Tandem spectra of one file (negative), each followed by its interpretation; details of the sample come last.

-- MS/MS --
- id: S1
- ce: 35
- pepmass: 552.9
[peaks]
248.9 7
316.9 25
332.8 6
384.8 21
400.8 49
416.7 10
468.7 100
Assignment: Reads as inorganic or metal-containing ion. Elutes at 10.5 min.

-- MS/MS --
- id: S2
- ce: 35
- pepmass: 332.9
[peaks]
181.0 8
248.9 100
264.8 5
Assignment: Reads as inorganic or metal-containing ion. Elutes at 10.5 min.

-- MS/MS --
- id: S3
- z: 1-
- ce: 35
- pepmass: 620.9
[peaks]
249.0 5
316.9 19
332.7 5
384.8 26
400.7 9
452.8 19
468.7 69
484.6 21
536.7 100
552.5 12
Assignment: Reads as inorganic or metal-containing ion. Elutes at 10.5 min.

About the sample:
Listed for the study as a whole: food metagenome, blank sample
Acquired on: LTQ-FT (Thermo Fisher Scientific)
This injection: food: Yogurt; organism: food metagenome
Data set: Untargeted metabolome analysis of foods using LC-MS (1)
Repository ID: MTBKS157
